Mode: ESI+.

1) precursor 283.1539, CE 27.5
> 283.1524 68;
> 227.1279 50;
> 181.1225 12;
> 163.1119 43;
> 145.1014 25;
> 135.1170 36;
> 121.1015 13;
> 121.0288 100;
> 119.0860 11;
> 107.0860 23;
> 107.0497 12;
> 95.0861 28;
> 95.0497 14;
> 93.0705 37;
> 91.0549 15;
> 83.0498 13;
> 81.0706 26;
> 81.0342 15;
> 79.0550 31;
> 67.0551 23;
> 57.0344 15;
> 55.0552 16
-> Losses from the precursor: C6H10O5 to 121.1015. Ranked ion formulas (unconfirmed): C15H23O5+ (score 0.74, explains 69%). Top candidate: [M+H]+ of C15H22O5. Under C15H23O5+: fragment formulas: 227.1279 C12H19O4+, 181.1225 C11H17O2+, 163.1119 C11H15O+, 145.1014 C11H13+, 135.1170 C10H15+, 121.1015 C9H13+, 121.0288 C7H5O2+, 119.0860 C9H11+, 107.0860 C8H11+, 107.0497 C7H7O+, 95.0861 C7H11+, 95.0497 C6H7O+, 93.0705 C7H9+, 91.0549 C7H7+, 83.0498 C5H7O+, 81.0706 C6H9+, 81.0342 C5H5O+, 79.0550 C6H7+, 67.0551 C5H7+, 57.0344 C3H5O+, 55.0552 C4H7+. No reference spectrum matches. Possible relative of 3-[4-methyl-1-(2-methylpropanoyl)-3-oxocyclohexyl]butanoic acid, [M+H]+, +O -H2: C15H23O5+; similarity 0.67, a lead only.

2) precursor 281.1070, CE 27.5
> 281.1070 66 = C12H17N4O2S+ precursor;
> 165.0775 7 = C7H9N4O+;
> 136.0620 17;
> 123.0794 100 = C6H9N3+•;
> 122.0716 21 = C6H8N3+;
> 82.0533 9;
> 81.0455 13 = C4H5N2+
-> Tentatively Cc1ncc(Cn2c(C)c(CCO)sc2=O)c(N)n1 (C12H16N4O2S, [M+H]+). Estimated probability 0.65.
Candidates for C12H16N4O2S [M+H]+, with the chance of each: Cc1ncc(Cn2c(C)c(CCO)sc2=O)c(N)n1 65%; something else 35%

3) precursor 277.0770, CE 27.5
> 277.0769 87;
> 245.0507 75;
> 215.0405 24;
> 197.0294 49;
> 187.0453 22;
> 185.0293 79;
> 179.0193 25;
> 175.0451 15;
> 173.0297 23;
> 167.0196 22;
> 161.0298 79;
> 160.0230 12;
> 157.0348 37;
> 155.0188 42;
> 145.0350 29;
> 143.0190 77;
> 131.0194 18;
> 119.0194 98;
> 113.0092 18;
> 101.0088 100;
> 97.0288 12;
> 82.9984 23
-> Losses from the precursor: CH4O to 245.0507, C5H8O4 to 145.0350, C6H10O4 to 131.0194. No formula scored well. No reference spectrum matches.

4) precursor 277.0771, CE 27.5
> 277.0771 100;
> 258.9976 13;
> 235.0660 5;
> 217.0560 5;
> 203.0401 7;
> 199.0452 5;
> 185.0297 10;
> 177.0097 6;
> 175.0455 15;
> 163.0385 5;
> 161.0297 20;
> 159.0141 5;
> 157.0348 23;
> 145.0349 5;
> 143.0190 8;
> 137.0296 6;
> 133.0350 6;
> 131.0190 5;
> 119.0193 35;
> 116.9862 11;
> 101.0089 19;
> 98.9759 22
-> Losses from the precursor: C2H2O to 235.0660, C2H4O2 to 217.0560, C5H8O4 to 145.0349, C6H10O4 to 131.0190. No formula scored well. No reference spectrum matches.

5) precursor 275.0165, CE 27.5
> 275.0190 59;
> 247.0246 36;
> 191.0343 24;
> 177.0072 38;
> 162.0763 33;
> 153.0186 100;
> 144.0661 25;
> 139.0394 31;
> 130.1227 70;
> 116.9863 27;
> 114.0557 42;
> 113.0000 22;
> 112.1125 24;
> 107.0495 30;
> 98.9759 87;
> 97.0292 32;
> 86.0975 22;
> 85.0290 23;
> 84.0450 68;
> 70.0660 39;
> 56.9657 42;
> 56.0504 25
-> Fragments with one fitting formula: 139.0394 C7H7O3+, 114.0557 C5H8NO2+, 107.0495 C7H7O+, 85.0290 C4H5O2+, 84.0450 C4H6NO+. No formula scored well. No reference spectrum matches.

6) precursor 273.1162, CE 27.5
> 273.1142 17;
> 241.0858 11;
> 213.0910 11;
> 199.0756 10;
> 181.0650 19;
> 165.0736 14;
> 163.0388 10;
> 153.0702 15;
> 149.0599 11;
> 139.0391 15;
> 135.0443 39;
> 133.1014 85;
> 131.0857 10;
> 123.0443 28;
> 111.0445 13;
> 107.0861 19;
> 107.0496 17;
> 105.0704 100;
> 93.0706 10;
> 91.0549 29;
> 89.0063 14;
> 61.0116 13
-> Fragments with one fitting formula: 139.0391 C7H7O3+, 133.1014 C10H13+, 131.0857 C10H11+, 123.0443 C7H7O2+, 111.0445 C6H7O2+, 107.0861 C8H11+, 107.0496 C7H7O+, 105.0704 C8H9+, 91.0549 C7H7+. Ranked ion formulas (unconfirmed): C13H21O4S+ (score 0.22, explains 73%). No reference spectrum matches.

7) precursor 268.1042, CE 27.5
> 268.1041 5 = C10H14N5O4+ precursor;
> 136.0619 100 = C5H6N5+ protonated adenine
-> Likely Adenosine, Nc1ncnc2c1ncn2C1OC(CO)C(O)C1O (C10H13N5O4, [M+H]+). Estimated probability 0.84.
Candidates for C10H13N5O4 [M+H]+, with the chance of each: Adenosine, Nc1ncnc2c1ncn2C1OC(CO)C(O)C1O 84%; something else 16%

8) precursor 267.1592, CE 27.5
> 267.1592 34 = C15H23O4+ precursor;
> 193.1227 16 = C12H17O2+;
> 175.1119 9 = C12H15O+;
> 157.1015 8 = C12H13+;
> 147.1171 7 = C11H15+;
> 133.1017 5 = C10H13+;
> 131.0857 6 = C10H11+;
> 129.0703 9 = C10H9+;
> 119.0860 11 = C9H11+;
> 111.0809 5 = C7H11O+;
> 105.0704 14 = C8H9+;
> 95.0498 20 = C6H7O+;
> 93.0706 7 = C7H9+;
> 91.0548 16 = C7H7+;
> 83.0863 11 = C6H11+;
> 83.0500 5 = C5H7O+;
> 81.0707 10 = C6H9+;
> 81.0343 100 = C5H5O+;
> 79.0550 8 = C6H7+;
> 67.0551 11 = C5H7+;
> 57.0344 18 = C3H5O+;
> 55.0551 7 = C4H7+
-> Likely formula C15H22O4 ([M+H]+, ion C15H23O4+). Estimated probability 0.75.
Candidates for C15H22O4 [M+H]+, with the chance of each: O=C(CCCCCCCc1ccco1)OCC1CO1 (in silico) 14%; something else 86%

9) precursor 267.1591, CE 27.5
> 267.1591 40 = C15H23O4+ precursor;
> 193.1224 19 = C12H17O2+;
> 175.1120 8 = C12H15O+;
> 157.1014 9 = C12H13+;
> 147.1169 7 = C11H15+;
> 131.0858 8 = C10H11+;
> 129.0701 8 = C10H9+;
> 121.1016 6 = C9H13+;
> 119.0859 10 = C9H11+;
> 111.0808 5 = C7H11O+;
> 105.0704 15 = C8H9+;
> 95.0497 21 = C6H7O+;
> 93.0704 7 = C7H9+;
> 91.0548 15 = C7H7+;
> 83.0862 14 = C6H11+;
> 83.0498 5 = C5H7O+;
> 81.0706 12 = C6H9+;
> 81.0342 100 = C5H5O+;
> 79.0550 12 = C6H7+;
> 67.0551 12 = C5H7+;
> 57.0344 21 = C3H5O+;
> 55.0551 7 = C4H7+
-> Likely formula C15H22O4 ([M+H]+, ion C15H23O4+). Estimated probability 0.75.
Candidates for C15H22O4 [M+H]+, with the chance of each: O=C(CCCCCCCc1ccco1)OCC1CO1 (in silico) 14%; something else 86%

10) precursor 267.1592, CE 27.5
> 267.1592 41 = C15H23O4+ precursor;
> 193.1224 18 = C12H17O2+;
> 175.1118 7 = C12H15O+;
> 157.1012 9 = C12H13+;
> 147.1171 7 = C11H15+;
> 131.0858 7 = C10H11+;
> 129.0702 8 = C10H9+;
> 121.1016 6 = C9H13+;
> 119.0859 12 = C9H11+;
> 111.0808 6 = C7H11O+;
> 105.0703 13 = C8H9+;
> 95.0497 20 = C6H7O+;
> 93.0704 8 = C7H9+;
> 91.0548 16 = C7H7+;
> 83.0862 14 = C6H11+;
> 83.0499 6 = C5H7O+;
> 81.0706 10 = C6H9+;
> 81.0342 100 = C5H5O+;
> 79.0549 11 = C6H7+;
> 67.0551 12 = C5H7+;
> 57.0344 22 = C3H5O+;
> 55.0552 8 = C4H7+
-> Likely formula C15H22O4 ([M+H]+, ion C15H23O4+). Estimated probability 0.75.
Candidates for C15H22O4 [M+H]+, with the chance of each: O=C(CCCCCCCc1ccco1)OCC1CO1 (in silico) 14%; something else 86%

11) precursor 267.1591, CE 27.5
> 267.1593 38 = C15H23O4+ precursor;
> 193.1226 17 = C12H17O2+;
> 175.1116 9 = C12H15O+;
> 157.1015 9 = C12H13+;
> 147.1170 8 = C11H15+;
> 131.0856 7 = C10H11+;
> 129.0701 9 = C10H9+;
> 119.0857 11 = C9H11+;
> 111.0808 7 = C7H11O+;
> 105.0703 12 = C8H9+;
> 95.0862 6 = C7H11+;
> 95.0497 23 = C6H7O+;
> 93.0704 8 = C7H9+;
> 91.0548 17 = C7H7+;
> 83.0863 13 = C6H11+;
> 83.0498 6 = C5H7O+;
> 81.0705 13 = C6H9+;
> 81.0342 100 = C5H5O+;
> 79.0549 12 = C6H7+;
> 67.0551 13 = C5H7+;
> 57.0344 19 = C3H5O+;
> 55.0552 9 = C4H7+
-> Likely formula C15H22O4 ([M+H]+, ion C15H23O4+). Estimated probability 0.75.
Candidates for C15H22O4 [M+H]+, with the chance of each: O=C(CCCCCCCc1ccco1)OCC1CO1 (in silico) 14%; something else 86%

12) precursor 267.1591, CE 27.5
> 267.1593 36 = C15H23O4+ precursor;
> 193.1226 19 = C12H17O2+;
> 175.1117 8 = C12H15O+;
> 157.1014 8 = C12H13+;
> 147.1168 7 = C11H15+;
> 131.0856 5 = C10H11+;
> 129.0703 9 = C10H9+;
> 121.1017 5 = C9H13+;
> 119.0859 13 = C9H11+;
> 111.0808 5 = C7H11O+;
> 105.0704 14 = C8H9+;
> 95.0498 20 = C6H7O+;
> 93.0705 7 = C7H9+;
> 91.0549 16 = C7H7+;
> 83.0863 13 = C6H11+;
> 81.0706 12 = C6H9+;
> 81.0342 100 = C5H5O+;
> 79.0550 11 = C6H7+;
> 67.0551 11 = C5H7+;
> 57.0344 19 = C3H5O+;
> 55.0551 8 = C4H7+;
> 53.0395 5 = C4H5+
-> Likely formula C15H22O4 ([M+H]+, ion C15H23O4+). Estimated probability 0.75.
Candidates for C15H22O4 [M+H]+, with the chance of each: O=C(CCCCCCCc1ccco1)OCC1CO1 (in silico) 14%; something else 86%

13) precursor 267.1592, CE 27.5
> 267.1592 44 = C15H23O4+ precursor;
> 193.1224 18 = C12H17O2+;
> 175.1117 12 = C12H15O+;
> 157.1016 9 = C12H13+;
> 147.1170 11 = C11H15+;
> 131.0857 8 = C10H11+;
> 129.0703 9 = C10H9+;
> 121.1015 8 = C9H13+;
> 119.0860 15 = C9H11+;
> 105.0704 19 = C8H9+;
> 95.0862 12 = C7H11+;
> 95.0498 21 = C6H7O+;
> 93.0705 12 = C7H9+;
> 91.0548 21 = C7H7+;
> 83.0863 15 = C6H11+;
> 83.0498 9 = C5H7O+;
> 81.0706 21 = C6H9+;
> 81.0342 100 = C5H5O+;
> 79.0550 15 = C6H7+;
> 67.0551 17 = C5H7+;
> 57.0345 21 = C3H5O+;
> 55.0552 10 = C4H7+
-> Likely formula C15H22O4 ([M+H]+, ion C15H23O4+). Estimated probability 0.75.
Candidates for C15H22O4 [M+H]+, with the chance of each: O=C(CCCCCCCc1ccco1)OCC1CO1 (in silico) 14%; something else 86%

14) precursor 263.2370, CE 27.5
> 263.2371 64 = C18H31O+ precursor;
> 245.2266 32 = C18H29+;
> 161.1326 10 = C12H17+;
> 147.1168 11 = C11H15+;
> 135.1171 10 = C10H15+;
> 133.1013 17 = C10H13+;
> 123.1172 18 = C9H15+;
> 121.1015 16 = C9H13+;
> 119.0859 11 = C9H11+;
> 109.1016 48 = C8H13+;
> 107.0860 15 = C8H11+;
> 105.0703 14 = C8H9+;
> 95.0861 96 = C7H11+;
> 93.0704 23 = C7H9+;
> 91.0549 22 = C7H7+;
> 83.0862 16 = C6H11+;
> 81.0706 100 = C6H9+;
> 79.0549 24 = C6H7+;
> 69.0707 15 = C5H9+;
> 67.0551 92 = C5H7+;
> 57.0708 10 = C4H9+;
> 55.0551 17 = C4H7+
-> The ion is C18H31O+. Class: Fatty Acyls. Estimated probability 1.00.

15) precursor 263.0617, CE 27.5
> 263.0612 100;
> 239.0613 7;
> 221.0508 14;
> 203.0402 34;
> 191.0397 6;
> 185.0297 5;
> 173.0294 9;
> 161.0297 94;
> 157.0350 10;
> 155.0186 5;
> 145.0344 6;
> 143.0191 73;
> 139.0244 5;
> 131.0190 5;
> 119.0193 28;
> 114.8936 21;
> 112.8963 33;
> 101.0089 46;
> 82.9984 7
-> Losses from the precursor: C2H2O to 221.0508, C2H4O2 to 203.0402, C6H10O5 to 101.0089. No formula scored well. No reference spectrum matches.

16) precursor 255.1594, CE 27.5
> 255.1580 44 = C14H23O4+ precursor;
> 181.1224 14 = C11H17O2+;
> 163.1117 13 = C11H15O+;
> 145.1012 16 = C11H13+;
> 135.1171 100 = C10H15+;
> 121.1014 12 = C9H13+;
> 109.1015 14 = C8H13+;
> 107.0861 53 = C8H11+;
> 98.9848 37;
> 97.1019 12 = C7H13+;
> 97.0654 22 = C6H9O+;
> 95.0862 16 = C7H11+;
> 93.0705 83 = C7H9+;
> 91.0549 35 = C7H7+;
> 83.0499 25 = C5H7O+;
> 81.0706 41 = C6H9+;
> 81.0342 11 = C5H5O+;
> 79.0550 83 = C6H7+;
> 69.0708 29 = C5H9+;
> 67.0551 84 = C5H7+;
> 57.0344 56 = C3H5O+;
> 55.0551 28 = C4H7+
-> Likely formula C14H22O4 ([M+H]+, ion C14H23O4+). Estimated probability 0.72.

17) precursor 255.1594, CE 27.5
> 255.1576 41 = C14H23O4+ precursor;
> 181.1223 18 = C11H17O2+;
> 145.1015 24 = C11H13+;
> 135.1170 100 = C10H15+;
> 121.1015 24 = C9H13+;
> 119.0859 18 = C9H11+;
> 109.1016 18 = C8H13+;
> 107.0860 64 = C8H11+;
> 105.0704 16 = C8H9+;
> 98.9847 70;
> 97.1017 21 = C7H13+;
> 97.0654 42 = C6H9O+;
> 95.0861 80 = C7H11+;
> 93.0705 97 = C7H9+;
> 91.0548 39 = C7H7+;
> 83.0499 25 = C5H7O+;
> 81.0706 63 = C6H9+;
> 79.0550 80 = C6H7+;
> 69.0707 41 = C5H9+;
> 67.0551 98 = C5H7+;
> 57.0344 57 = C3H5O+;
> 55.0551 36 = C4H7+
-> Likely formula C14H22O4 ([M+H]+, ion C14H23O4+). Estimated probability 0.71.

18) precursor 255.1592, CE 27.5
> 255.1583 51 = C14H23O4+ precursor;
> 181.1224 13 = C11H17O2+;
> 163.1122 12 = C11H15O+;
> 145.1014 16 = C11H13+;
> 135.1170 100 = C10H15+;
> 121.1015 12 = C9H13+;
> 119.0858 11 = C9H11+;
> 107.0860 57 = C8H11+;
> 98.9847 33;
> 97.1016 18 = C7H13+;
> 97.0653 22 = C6H9O+;
> 95.0862 13 = C7H11+;
> 93.0705 83 = C7H9+;
> 91.0548 34 = C7H7+;
> 83.0498 25 = C5H7O+;
> 81.0706 41 = C6H9+;
> 81.0342 11 = C5H5O+;
> 79.0550 80 = C6H7+;
> 69.0707 24 = C5H9+;
> 67.0551 89 = C5H7+;
> 57.0344 55 = C3H5O+;
> 55.0551 31 = C4H7+
-> Likely formula C14H22O4 ([M+H]+, ion C14H23O4+). Estimated probability 0.72.

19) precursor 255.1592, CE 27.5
> 255.1583 51 = C14H23O4+ precursor;
> 181.1224 13 = C11H17O2+;
> 163.1122 12 = C11H15O+;
> 145.1014 16 = C11H13+;
> 135.1170 100 = C10H15+;
> 121.1015 12 = C9H13+;
> 119.0858 11 = C9H11+;
> 107.0860 57 = C8H11+;
> 98.9847 33;
> 97.1016 18 = C7H13+;
> 97.0653 22 = C6H9O+;
> 95.0862 13 = C7H11+;
> 93.0705 83 = C7H9+;
> 91.0548 34 = C7H7+;
> 83.0498 25 = C5H7O+;
> 81.0706 41 = C6H9+;
> 81.0342 11 = C5H5O+;
> 79.0550 80 = C6H7+;
> 69.0707 24 = C5H9+;
> 67.0551 89 = C5H7+;
> 57.0344 55 = C3H5O+;
> 55.0551 31 = C4H7+
-> Likely formula C14H22O4 ([M+H]+, ion C14H23O4+). Estimated probability 0.72.

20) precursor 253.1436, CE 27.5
> 253.1434 80 = C14H21O4+ precursor;
> 151.1120 25 = C10H15O+;
> 133.1014 41 = C10H13+;
> 123.1172 5 = C9H15+;
> 109.1016 33 = C8H13+;
> 107.0860 17 = C8H11+;
> 105.0704 22 = C8H9+;
> 98.9847 100;
> 95.0862 7 = C7H11+;
> 95.0496 5 = C6H7O+;
> 93.0705 11 = C7H9+;
> 91.0549 25 = C7H7+;
> 85.0655 4 = C5H9O+;
> 83.0499 7 = C5H7O+;
> 81.0706 31 = C6H9+;
> 81.0342 5 = C5H5O+;
> 79.0550 15 = C6H7+;
> 69.0707 9 = C5H9+;
> 67.0551 35 = C5H7+;
> 55.0552 7 = C4H7+;
> 55.0187 10 = C3H3O+
-> The ion is C14H21O4+. Estimated probability 0.99.

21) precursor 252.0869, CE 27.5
> 206.0814 53 = C11H12NO3+;
> 188.0709 20 = C11H10NO2+;
> 146.0602 17 = C9H8NO+;
> 136.0619 7;
> 120.0811 100 = C8H10N+ phenylalanine immonium;
> 118.0655 9 = C8H8N+;
> 103.0547 7 = C8H7+
-> Likely n-carboxyacetyl-d-phenylalanine, O=C(O)CC(=O)NC(Cc1ccccc1)C(=O)O (C12H13NO5, [M+H]+). Class: Carboxylic acids and derivatives. Estimated probability 0.75.
Candidates for C12H13NO5 [M+H]+, with the chance of each: n-carboxyacetyl-d-phenylalanine, O=C(O)CC(=O)NC(Cc1ccccc1)C(=O)O 75%; something else 25%

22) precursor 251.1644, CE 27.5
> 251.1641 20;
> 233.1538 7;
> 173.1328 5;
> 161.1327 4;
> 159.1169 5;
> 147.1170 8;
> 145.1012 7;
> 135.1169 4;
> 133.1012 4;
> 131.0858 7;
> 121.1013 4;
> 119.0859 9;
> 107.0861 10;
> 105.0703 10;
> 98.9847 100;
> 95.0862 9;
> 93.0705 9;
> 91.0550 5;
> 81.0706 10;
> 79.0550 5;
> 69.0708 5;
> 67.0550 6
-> The ion is C15H23O3+. Much of the strong signal is not assigned to this ion.

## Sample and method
Study organism: Toxicodendron succedaneum
Mass spectrometer: Q Exactive
Data set: Reference metabolome of Toxicodendron succedaneum, several tissues, redundant spectra removed
